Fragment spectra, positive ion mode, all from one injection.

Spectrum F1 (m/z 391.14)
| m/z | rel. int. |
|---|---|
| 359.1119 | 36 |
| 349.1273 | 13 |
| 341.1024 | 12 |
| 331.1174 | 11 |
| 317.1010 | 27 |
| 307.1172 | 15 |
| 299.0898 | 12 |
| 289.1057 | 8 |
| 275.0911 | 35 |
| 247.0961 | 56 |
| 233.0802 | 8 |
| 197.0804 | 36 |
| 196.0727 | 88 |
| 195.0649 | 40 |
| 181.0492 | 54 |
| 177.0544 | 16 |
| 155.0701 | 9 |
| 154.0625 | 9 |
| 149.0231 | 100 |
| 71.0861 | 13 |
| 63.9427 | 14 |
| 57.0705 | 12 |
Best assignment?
Probably not a sample metabolite as such: calcium adduct ion, CaC14H27N2O8+. Eluted at 330 s.

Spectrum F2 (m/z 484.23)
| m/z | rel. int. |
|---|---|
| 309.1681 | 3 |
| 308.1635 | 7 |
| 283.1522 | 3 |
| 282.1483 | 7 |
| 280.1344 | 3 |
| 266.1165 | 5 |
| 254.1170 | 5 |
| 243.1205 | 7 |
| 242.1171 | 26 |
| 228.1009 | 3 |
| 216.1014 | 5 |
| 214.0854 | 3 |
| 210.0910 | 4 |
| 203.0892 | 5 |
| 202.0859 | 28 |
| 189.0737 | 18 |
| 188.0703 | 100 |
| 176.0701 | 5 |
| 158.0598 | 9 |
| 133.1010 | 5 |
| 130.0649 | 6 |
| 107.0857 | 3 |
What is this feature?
C30H31N2O4+; most likely C30H30N2O4 as [M+H]+. No structure assigned. What was isolated is the M+1 isotope of that ion. Eluted at 330 s.

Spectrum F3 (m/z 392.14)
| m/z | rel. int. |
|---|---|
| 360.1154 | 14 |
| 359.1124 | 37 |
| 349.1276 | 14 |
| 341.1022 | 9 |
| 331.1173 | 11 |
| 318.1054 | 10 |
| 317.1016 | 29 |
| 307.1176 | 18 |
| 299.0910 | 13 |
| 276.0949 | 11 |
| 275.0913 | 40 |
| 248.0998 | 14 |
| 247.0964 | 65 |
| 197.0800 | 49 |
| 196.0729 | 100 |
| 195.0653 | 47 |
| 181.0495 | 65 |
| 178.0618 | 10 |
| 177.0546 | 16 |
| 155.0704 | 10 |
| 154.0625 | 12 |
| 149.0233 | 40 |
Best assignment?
Probably not a sample metabolite as such: calcium adduct ion, CaC13H28N4O5S+. Eluted at 331 s.

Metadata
Source: Euphorbiaceae
MS platform: Q-Exactive Plus
Preparation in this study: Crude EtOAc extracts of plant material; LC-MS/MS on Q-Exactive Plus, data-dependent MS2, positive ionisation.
Extract: ethyl acetate
Setting: New Caledonia
Method: Q-Exactive Plus, ddMS2, positive mode
Material: plant crude extract
Project: New Caledonian Euphorbiaceae part2
